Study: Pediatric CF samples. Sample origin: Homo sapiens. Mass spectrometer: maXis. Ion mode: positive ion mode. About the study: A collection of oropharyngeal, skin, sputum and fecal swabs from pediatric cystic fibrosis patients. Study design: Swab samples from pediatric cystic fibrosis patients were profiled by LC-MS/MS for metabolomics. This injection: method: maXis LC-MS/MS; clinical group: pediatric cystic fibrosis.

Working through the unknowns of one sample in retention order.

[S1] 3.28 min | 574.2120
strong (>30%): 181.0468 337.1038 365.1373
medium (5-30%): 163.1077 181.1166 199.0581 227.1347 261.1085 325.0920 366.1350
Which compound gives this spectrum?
No confident match or formula.

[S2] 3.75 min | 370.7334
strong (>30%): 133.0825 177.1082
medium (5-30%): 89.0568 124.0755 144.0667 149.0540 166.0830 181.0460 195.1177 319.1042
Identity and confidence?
Small ions: 124.0755 C7H10NO+.

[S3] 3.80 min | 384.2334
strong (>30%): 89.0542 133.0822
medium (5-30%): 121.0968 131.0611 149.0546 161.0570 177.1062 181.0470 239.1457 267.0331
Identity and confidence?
Small ions: 121.0968 C4H13N2O2+.

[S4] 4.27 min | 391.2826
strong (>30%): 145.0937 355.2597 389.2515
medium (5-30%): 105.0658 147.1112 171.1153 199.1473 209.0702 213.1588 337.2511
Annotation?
Composition C24H39O4+; not identified further. Much of the strong signal is not assigned to this ion.

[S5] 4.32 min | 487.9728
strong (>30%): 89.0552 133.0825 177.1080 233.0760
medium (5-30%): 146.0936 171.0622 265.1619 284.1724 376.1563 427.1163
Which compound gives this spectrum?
Unknown.

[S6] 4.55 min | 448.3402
strong (>30%): 430.3300 [C27H44NO3+ loss of H2O] 431.3349
medium (5-30%): 128.0667 432.3360
weak (<5%): 140.1018 147.1137 156.0970 161.1308 255.2081 273.2200
Best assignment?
Best ion formula, uncertain: C27H46NO4+. This ion alone may not settle the call.

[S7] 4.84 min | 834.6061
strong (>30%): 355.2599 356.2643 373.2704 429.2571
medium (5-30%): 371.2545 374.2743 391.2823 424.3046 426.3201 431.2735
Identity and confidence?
Composition C48H84NO10+; not identified further.

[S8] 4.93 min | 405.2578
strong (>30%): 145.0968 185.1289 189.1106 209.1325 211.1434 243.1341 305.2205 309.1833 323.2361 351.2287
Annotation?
Small ions: 145.0968 C6H13N2O2+.

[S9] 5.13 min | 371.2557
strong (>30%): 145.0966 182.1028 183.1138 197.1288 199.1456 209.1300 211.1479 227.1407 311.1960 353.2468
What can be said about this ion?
Best ion formula, uncertain: C24H35O3+. This ion alone may not settle the call. Much of the strong signal is not assigned to this ion.

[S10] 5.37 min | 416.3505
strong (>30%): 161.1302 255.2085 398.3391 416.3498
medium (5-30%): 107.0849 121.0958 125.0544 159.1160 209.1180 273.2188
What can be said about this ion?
Composition C27H46NO2+; not identified further.

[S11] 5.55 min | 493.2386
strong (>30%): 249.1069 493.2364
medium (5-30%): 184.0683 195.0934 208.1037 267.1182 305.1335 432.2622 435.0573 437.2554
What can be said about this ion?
Unassigned.

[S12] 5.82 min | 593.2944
strong (>30%): 146.0556 [C4H8N3O3+] 182.1483 203.0785 210.1462 [C10H18N4O+•] 282.1105 337.1017 [C15H17N2O7+]
medium (5-30%): 118.0607 [C3H8N3O2+] 236.1046 277.1420 [C16H21O4+] 293.1267 [C18H17N2O2+]
Identity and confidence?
Best ion formula, uncertain: C32H41N4O7+.

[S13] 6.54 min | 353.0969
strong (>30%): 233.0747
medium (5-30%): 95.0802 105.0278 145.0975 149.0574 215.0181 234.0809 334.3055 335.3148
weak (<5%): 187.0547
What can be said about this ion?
Best ion formula, uncertain: C18H18NaO6+. This ion alone may not settle the call. Much of the strong signal is not assigned to this ion.

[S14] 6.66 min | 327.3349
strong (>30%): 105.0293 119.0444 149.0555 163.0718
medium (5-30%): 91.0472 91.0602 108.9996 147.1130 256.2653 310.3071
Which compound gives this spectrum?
Not annotated.

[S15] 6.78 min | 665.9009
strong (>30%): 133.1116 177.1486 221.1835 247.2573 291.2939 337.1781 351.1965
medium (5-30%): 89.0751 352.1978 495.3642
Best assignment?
Unknown.

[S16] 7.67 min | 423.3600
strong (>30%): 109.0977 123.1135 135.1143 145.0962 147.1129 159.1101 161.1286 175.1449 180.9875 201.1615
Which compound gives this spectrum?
Best ion formula, uncertain: C30H47O+. Much of the strong signal is not assigned to this ion.

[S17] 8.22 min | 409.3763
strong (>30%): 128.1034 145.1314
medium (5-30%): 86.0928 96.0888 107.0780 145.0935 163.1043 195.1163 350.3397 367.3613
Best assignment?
Unassigned.

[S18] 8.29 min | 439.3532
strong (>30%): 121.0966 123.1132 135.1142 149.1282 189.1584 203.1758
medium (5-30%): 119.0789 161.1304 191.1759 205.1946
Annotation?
Best ion formula, uncertain: C30H47O2+. A better scan would help confirm this. Much of the strong signal is not assigned to this ion.

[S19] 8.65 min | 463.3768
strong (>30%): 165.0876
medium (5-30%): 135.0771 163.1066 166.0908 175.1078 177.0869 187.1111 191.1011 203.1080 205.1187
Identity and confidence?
Best ion formula, uncertain: C29H51O4+. This ion alone may not settle the call. Much of the strong signal is not assigned to this ion.

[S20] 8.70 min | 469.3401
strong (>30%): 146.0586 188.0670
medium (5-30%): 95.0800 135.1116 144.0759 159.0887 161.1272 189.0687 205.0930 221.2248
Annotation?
Composition C29H45N2O3+; not identified further. Much of the strong signal is not assigned to this ion.

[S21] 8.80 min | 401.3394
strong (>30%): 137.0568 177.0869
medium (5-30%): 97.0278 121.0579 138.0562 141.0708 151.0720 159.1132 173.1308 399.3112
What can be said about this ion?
Best ion formula, uncertain: C27H45O2+. Much of the strong signal is not assigned to this ion.

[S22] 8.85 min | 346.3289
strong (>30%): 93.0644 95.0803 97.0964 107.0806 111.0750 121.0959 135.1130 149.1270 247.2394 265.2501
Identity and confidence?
Small ions: 107.0806 C3H11N2O2+.

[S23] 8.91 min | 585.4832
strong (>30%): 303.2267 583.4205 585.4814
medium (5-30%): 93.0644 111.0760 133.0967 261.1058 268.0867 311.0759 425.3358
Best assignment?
Small ions: 133.0967 C5H13N2O2+.

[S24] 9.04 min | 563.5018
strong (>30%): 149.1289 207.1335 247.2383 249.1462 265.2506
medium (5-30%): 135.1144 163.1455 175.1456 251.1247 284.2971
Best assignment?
Best ion formula, uncertain: C36H67O4+. Much of the strong signal is not assigned to this ion.

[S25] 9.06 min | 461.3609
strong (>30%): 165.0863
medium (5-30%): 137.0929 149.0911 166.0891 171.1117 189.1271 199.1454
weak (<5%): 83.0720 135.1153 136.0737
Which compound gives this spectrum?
C29H49O4+; most likely C29H48O4 as [M+H]+. No structure assigned. Much of the strong signal is not assigned to this ion.

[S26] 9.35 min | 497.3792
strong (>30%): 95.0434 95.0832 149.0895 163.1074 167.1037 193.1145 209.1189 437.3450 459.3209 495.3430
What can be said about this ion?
Small ions: 163.1074 C6H15N2O3+.

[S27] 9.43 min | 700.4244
strong (>30%): 321.0580 [C15H13O8+] 367.0630 [C16H15O10+] 423.1286
medium (5-30%): 303.0479 [C15H11O7+] 322.0574 339.0728 [C18H13NO6+•] 349.0517 377.1209 [C19H21O8+] 378.1264 405.1158
Best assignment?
Best ion formula, uncertain: C36H62NO12+.

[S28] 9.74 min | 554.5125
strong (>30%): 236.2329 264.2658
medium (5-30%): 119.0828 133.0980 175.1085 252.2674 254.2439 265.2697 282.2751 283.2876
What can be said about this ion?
Composition C34H68NO4+; not identified further. Much of the strong signal is not assigned to this ion.

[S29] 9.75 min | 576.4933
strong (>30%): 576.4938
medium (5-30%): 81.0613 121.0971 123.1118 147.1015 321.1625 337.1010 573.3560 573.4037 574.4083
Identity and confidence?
Composition C34H67NNaO4+; not identified further. This ion alone may not settle the call.

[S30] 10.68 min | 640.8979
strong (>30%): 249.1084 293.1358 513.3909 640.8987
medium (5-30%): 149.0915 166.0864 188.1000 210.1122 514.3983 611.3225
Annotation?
Small ions: 166.0864 C9H12NO2+, 149.0915 C5H13N2O3+.

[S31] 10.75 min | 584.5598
strong (>30%): 266.2832 [C18H36N+] 284.2927 [C18H38NO+] 548.5397 [C36H70NO2+ loss of 2 H2O] 549.5441
medium (5-30%): 254.2853 299.1608 550.5457 564.5348 566.5490 [C36H72NO3+ loss of H2O] 582.4920
Identity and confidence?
Probably Cer 36:0;O3, C36H73NO4, as [M+H]+.

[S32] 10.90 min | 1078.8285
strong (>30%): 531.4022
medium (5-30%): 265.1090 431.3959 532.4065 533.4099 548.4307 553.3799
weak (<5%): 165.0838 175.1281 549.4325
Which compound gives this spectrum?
Composition C66H112NO10+; not identified further. This ion alone may not settle the call. Much of the strong signal is not assigned to this ion.

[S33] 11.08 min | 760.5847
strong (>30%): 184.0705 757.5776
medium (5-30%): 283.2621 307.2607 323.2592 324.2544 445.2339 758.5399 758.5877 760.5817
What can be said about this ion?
Best ion formula, uncertain: C42H83NO8P+.

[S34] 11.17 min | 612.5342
strong (>30%): 264.2664 [C18H34N+]
medium (5-30%): 247.2366 252.2632 265.2681 282.2774 [C18H36NO+] 283.2809 311.2930 [C20H39O2+]
weak (<5%): 253.2700 266.2816 317.1656
Best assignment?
Probably Cer 40:6;O2, C40H69NO3, as [M+H]+.
